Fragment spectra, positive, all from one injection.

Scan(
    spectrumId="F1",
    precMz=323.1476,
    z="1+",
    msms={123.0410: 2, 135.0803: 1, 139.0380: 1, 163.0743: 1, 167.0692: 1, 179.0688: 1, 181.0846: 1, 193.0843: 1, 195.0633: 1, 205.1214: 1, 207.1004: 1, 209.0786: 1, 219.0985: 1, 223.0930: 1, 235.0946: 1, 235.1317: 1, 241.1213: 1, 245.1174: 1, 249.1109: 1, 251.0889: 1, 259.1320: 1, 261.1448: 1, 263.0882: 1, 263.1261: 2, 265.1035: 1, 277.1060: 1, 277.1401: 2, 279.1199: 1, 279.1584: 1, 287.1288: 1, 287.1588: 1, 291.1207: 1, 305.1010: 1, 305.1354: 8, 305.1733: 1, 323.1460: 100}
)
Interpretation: Ion formula probably C17H23O6+. Retention 275 s.

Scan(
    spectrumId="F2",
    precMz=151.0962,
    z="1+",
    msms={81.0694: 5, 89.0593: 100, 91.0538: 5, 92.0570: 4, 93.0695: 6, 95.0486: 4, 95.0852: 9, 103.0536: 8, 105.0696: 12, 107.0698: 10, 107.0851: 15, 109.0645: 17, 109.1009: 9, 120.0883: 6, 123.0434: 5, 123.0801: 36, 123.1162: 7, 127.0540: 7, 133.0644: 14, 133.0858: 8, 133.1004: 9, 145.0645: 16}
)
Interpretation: Tentatively Triethylene glycol, OCCOCCOCCO or a related isomer (C6H14O4, [M+H]+). Retention 288 s.
Peak formulas, by exact mass: 89.0593 = C4H9O2+ (C2H6O2 lost) | 107.0698 = C4H11O3+ (C2H4O lost) | 133.0858 = C6H13O3+ (H2O lost)
Chance of each structure for C6H14O4 [M+H]+: Triethylene glycol, OCCOCCOCCO (0.48) | other (0.52)

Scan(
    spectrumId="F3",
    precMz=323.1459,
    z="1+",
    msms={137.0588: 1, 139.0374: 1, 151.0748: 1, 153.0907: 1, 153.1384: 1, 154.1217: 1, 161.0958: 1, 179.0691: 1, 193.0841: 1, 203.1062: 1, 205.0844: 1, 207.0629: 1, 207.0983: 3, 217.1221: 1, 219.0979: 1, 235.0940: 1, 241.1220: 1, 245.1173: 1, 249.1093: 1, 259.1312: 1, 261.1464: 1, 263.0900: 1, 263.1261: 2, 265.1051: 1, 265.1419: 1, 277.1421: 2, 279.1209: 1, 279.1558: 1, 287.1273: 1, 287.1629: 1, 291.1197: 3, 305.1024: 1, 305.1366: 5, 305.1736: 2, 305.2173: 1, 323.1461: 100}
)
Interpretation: Ion formula probably C15H24NaO6+. This scan alone may not settle the call. Retention 290 s.

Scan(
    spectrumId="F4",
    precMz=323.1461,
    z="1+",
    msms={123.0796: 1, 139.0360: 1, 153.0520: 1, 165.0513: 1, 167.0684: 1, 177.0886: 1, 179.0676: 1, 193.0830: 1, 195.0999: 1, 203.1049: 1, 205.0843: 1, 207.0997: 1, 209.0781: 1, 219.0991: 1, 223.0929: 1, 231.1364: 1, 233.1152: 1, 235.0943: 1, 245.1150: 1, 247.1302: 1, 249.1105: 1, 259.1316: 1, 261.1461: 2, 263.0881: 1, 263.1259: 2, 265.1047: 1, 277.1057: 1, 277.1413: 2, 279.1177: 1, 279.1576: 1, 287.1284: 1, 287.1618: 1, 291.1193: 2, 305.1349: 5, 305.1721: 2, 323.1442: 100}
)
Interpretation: Ion formula probably C15H24NaO6+. This scan alone may not settle the call. Retention 292 s.
Peak formulas, by exact mass: 123.0796 = C8H11O+ | 139.0360 = C5H8NaO3+ (C10H16O3 lost) | 153.0520 = C6H10NaO3+ (C9H14O3 lost) | 165.0513 = C7H10NaO3+ (C8H14O3 lost) | 177.0886 = C9H14NaO2+ (C6H10O4 lost) | 179.0676 = C8H12NaO3+ (C7H12O3 lost) | 193.0830 = C9H14NaO3+ (C6H10O3 lost) | 195.0999 = C11H15O3+ (C4H9NaO3 lost) | 203.1049 = C13H15O2+ (C2H9NaO4 lost) | 205.0843 = C12H13O3+ (C3H11NaO3 lost) | 209.0781 = C9H14NaO4+ (C6H10O2 lost) | 219.0991 = C11H16NaO3+ (C4H8O3 lost) | 223.0929 = C10H16NaO4+ (C5H8O2 lost) | 231.1364 = C15H19O2+ (H5NaO4 lost) | 247.1302 = C13H20NaO3+ (C2H4O3 lost) | 249.1105 = C14H17O4+ (CH7NaO2 lost) | 261.1461 = C14H22NaO3+ (CH2O3 lost) | 263.0881 = C12H16NaO5+ (C3H8O lost) | 263.1259 = C15H19O4+ (H5NaO2 lost) | 291.1193 = C14H20NaO5+ (CH4O lost) | 305.1349 = C15H22NaO5+ (H2O lost) | 323.1442 = C15H24NaO6+ (precursor)

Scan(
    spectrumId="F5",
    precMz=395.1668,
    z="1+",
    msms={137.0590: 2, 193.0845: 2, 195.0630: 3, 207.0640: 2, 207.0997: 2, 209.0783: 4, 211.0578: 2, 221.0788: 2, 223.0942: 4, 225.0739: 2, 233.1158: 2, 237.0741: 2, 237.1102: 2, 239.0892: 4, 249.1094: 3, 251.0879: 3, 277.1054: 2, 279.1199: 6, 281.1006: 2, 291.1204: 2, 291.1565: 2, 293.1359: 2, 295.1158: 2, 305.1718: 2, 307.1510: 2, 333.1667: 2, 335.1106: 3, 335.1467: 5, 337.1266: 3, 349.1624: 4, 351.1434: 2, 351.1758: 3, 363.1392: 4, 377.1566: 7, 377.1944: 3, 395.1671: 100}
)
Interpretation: Ion formula probably C18H28NaO8+. Retention 295 s.
Peak formulas, by exact mass: 137.0590 = C8H9O2+ | 193.0845 = C11H13O3+ | 195.0630 = C8H12NaO4+ | 207.0640 = C11H11O4+ (C7H17NaO4 lost) | 209.0783 = C9H14NaO4+ (C9H14O4 lost) | 211.0578 = C8H12NaO5+ (C10H16O3 lost) | 225.0739 = C11H13O5+ (C7H15NaO3 lost) | 233.1158 = C14H17O3+ (C4H11NaO5 lost) | 237.0741 = C12H13O5+ (C6H15NaO3 lost) | 249.1094 = C12H18NaO4+ (C6H10O4 lost) | 251.0879 = C11H16NaO5+ (C7H12O3 lost) | 277.1054 = C15H17O5+ (C3H11NaO3 lost) | 279.1199 = C13H20NaO5+ (C5H8O3 lost) | 281.1006 = C14H17O6+ (C4H11NaO2 lost) | 291.1565 = C15H24NaO4+ (C3H4O4 lost) | 295.1158 = C15H19O6+ (C3H9NaO2 lost) | 305.1718 = C16H26NaO4+ (C2H2O4 lost) | 307.1510 = C15H24NaO5+ (C3H4O3 lost) | 333.1667 = C17H26NaO5+ (CH2O3 lost) | 335.1467 = C18H23O6+ (H5NaO2 lost) | 351.1758 = C17H28NaO6+ (CO2 lost) | 363.1392 = C17H24NaO7+ (CH4O lost) | 377.1566 = C18H26NaO7+ (H2O lost) | 395.1671 = C18H28NaO8+ (precursor)

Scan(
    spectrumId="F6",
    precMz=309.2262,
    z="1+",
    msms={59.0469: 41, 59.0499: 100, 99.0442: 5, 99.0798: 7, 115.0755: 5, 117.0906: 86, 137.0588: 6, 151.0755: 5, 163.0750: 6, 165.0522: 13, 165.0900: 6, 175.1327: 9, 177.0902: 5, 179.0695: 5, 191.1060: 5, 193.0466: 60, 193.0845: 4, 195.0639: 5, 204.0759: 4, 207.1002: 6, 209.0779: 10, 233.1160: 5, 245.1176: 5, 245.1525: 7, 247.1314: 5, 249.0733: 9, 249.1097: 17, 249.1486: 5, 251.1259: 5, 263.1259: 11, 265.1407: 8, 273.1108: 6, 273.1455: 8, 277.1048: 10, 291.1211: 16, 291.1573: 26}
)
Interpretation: Ion formula probably C15H33O6+. Retention 302 s.

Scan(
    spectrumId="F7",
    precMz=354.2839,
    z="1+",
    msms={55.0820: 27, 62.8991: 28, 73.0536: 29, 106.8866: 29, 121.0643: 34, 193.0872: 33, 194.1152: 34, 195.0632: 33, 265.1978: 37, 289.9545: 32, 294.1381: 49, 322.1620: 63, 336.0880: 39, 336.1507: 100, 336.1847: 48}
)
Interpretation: The ion is C17H40NO6+. This scan alone may not settle the call. Retention 302 s.

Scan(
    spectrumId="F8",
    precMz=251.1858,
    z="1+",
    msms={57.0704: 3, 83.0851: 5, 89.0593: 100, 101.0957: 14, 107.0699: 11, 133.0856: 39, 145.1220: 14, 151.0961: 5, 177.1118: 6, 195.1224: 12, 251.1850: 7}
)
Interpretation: Mass differences fit C4H8 to 195.1224. Low-mass fragments fit 151.0961 C6H15O4+, 145.1220 C8H17O2+, 133.0856 C6H13O3+, 107.0699 C4H11O3+, 101.0957 C6H13O+, 89.0593 C4H9O2+. Often a marker: 133.0856 (polyethylene glycol unit), 89.0593 (polyethylene glycol unit); isomers are possible. Retention 304 s.

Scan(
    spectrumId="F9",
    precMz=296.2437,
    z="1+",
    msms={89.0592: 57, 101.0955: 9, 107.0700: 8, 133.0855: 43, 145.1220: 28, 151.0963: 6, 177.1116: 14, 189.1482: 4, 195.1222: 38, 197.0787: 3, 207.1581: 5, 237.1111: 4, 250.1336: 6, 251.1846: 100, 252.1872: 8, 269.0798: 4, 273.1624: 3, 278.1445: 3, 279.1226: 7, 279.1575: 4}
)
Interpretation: Low-mass fragments fit 151.0963 C6H15O4+, 107.0700 C4H11O3+, 89.0592 C4H9O2+. Often a marker: 89.0592 (polyethylene glycol unit); isomers are possible. Retention 304 s.

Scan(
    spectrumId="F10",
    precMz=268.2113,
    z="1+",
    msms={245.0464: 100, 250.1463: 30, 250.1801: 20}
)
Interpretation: Ion formula probably C12H30NO5+. Another ion of the same compound would help confirm this. Retention 307 s.

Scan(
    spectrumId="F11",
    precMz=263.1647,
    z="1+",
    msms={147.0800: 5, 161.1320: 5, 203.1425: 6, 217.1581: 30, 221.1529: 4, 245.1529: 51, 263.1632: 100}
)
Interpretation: Mass differences fit H2O to 245.1529, CH2O2 to 217.1581, C2H4O2 to 203.1425. Low-mass fragments fit 161.1320 C12H17+. Retention 312 s.

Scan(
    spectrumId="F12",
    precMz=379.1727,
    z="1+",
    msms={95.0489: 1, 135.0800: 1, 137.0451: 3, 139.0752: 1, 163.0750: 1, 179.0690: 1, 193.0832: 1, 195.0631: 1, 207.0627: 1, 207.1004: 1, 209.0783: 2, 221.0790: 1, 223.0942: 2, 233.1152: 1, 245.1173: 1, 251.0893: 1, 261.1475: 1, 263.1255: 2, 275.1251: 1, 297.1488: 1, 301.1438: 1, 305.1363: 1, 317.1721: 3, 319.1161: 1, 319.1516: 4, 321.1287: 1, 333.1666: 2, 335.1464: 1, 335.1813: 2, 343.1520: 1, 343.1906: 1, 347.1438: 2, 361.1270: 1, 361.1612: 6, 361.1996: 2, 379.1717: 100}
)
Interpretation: The ion is C20H27O7+. This scan alone may not settle the call. Retention 317 s.

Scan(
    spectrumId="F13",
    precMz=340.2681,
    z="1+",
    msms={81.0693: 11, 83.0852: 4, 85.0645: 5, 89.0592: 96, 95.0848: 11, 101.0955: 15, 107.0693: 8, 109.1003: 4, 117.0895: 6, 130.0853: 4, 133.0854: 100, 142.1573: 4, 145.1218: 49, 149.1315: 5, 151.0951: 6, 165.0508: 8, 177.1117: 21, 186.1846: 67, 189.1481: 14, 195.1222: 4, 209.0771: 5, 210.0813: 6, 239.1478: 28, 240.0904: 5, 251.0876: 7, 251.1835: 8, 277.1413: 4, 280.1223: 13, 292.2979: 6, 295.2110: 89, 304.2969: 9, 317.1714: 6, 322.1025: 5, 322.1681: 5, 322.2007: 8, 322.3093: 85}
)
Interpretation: The ion is C16H38NO6+. Class: Organooxygen compounds. This scan alone may not settle the call. Retention 321 s.
Peak formulas, by exact mass: 81.0693 = C6H9+ | 85.0645 = C5H9O+ | 89.0592 = C4H9O2+ | 95.0848 = C7H11+ | 101.0955 = C6H13O+ | 107.0693 = C4H11O3+ | 109.1003 = C8H13+ | 133.0854 = C6H13O3+ | 145.1218 = C8H17O2+ (C8H21NO4 lost) | 149.1315 = C11H17+ (C5H21NO6 lost) | 151.0951 = C6H15O4+ (C10H23NO2 lost) | 177.1117 = C8H17O4+ (C8H21NO2 lost) | 186.1846 = C11H24NO+ (C5H14O5 lost) | 239.1478 = C10H23O6+ (C6H15N lost) | 251.1835 = C12H27O5+ (C4H11NO lost) | 295.2110 = C14H31O6+ (C2H7N lost)

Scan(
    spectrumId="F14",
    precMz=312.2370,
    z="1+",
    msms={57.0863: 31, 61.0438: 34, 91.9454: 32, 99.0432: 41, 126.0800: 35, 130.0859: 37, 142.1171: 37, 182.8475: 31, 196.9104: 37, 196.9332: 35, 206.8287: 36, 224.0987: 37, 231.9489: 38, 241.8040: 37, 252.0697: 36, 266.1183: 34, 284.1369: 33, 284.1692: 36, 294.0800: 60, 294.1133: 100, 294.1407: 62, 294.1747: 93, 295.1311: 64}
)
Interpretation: The ion is C14H34NO6+. This scan alone may not settle the call. Retention 321 s.

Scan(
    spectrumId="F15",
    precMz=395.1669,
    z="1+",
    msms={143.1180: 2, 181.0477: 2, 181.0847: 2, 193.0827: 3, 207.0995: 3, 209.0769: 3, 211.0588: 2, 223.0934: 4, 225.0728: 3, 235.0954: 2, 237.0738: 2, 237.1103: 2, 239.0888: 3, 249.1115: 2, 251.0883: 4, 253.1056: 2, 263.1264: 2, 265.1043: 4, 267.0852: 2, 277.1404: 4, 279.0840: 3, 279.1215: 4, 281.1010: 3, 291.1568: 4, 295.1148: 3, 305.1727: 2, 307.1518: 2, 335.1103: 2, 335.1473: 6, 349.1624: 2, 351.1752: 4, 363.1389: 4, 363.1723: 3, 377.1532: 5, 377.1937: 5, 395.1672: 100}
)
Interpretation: Ion formula probably C18H28NaO8+. Retention 328 s.
Peak formulas, by exact mass: 181.0847 = C10H13O3+ | 193.0827 = C9H14NaO3+ | 209.0769 = C9H14NaO4+ (C9H14O4 lost) | 211.0588 = C10H11O5+ (C8H17NaO3 lost) | 223.0934 = C10H16NaO4+ (C8H12O4 lost) | 225.0728 = C9H14NaO5+ (C9H14O3 lost) | 235.0954 = C13H15O4+ (C5H13NaO4 lost) | 237.1103 = C13H17O4+ (C5H11NaO4 lost) | 239.0888 = C10H16NaO5+ (C8H12O3 lost) | 249.1115 = C14H17O4+ (C4H11NaO4 lost) | 251.0883 = C11H16NaO5+ (C7H12O3 lost) | 253.1056 = C13H17O5+ (C5H11NaO3 lost) | 263.1264 = C15H19O4+ (C3H9NaO4 lost) | 265.1043 = C12H18NaO5+ (C6H10O3 lost) | 267.0852 = C13H15O6+ (C5H13NaO2 lost) | 277.1404 = C14H22NaO4+ (C4H6O4 lost) | 279.1215 = C15H19O5+ (C3H9NaO3 lost) | 281.1010 = C14H17O6+ (C4H11NaO2 lost) | 295.1148 = C13H20NaO6+ (C5H8O2 lost) | 335.1473 = C18H23O6+ (H5NaO2 lost) | 363.1389 = C17H24NaO7+ (CH4O lost) | 395.1672 = C18H28NaO8+ (precursor)

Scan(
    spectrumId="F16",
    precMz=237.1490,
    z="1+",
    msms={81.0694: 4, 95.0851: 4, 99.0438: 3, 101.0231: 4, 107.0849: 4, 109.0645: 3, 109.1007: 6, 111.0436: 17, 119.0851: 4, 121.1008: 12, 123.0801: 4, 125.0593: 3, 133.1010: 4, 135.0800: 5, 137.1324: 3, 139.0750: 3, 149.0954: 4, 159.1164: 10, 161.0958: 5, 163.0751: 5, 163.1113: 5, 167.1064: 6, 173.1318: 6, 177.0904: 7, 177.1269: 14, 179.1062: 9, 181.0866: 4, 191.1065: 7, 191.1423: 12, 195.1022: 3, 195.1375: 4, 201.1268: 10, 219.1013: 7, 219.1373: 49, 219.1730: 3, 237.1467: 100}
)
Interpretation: Mass differences fit H2O to 219.1373, 2 H2O to 201.1268, C2H6O to 191.1065, C2H4O2 to 177.1269. Low-mass fragments fit 173.1318 C13H17+, 167.1064 C10H15O2+, 163.1113 C11H15O+, 159.1164 C12H15+, 149.0954 C10H13O+, 139.0750 C8H11O2+, 137.1324 C10H17+, 135.0800 C9H11O+, 133.1010 C10H13+, 125.0593 C7H9O2+, 123.0801 C8H11O+, 121.1008 C9H13+, 119.0851 C9H11+, 111.0436 C6H7O2+, 109.1007 C8H13+, 109.0645 C7H9O+, 107.0849 C8H11+, 101.0231 C4H5O3+, 99.0438 C5H7O2+, 95.0851 C7H11+, 81.0694 C6H9+. Retention 365 s.

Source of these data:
Source given for the study: environmental samples
Acquired on: LTQ Orbitrap Elite
Method: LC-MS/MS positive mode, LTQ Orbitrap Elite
Site: Imperial Beach
Setting: coastal air
Latitude and longitude as deposited: 32.58 N, 117.13 W
Material: aerosol
Study: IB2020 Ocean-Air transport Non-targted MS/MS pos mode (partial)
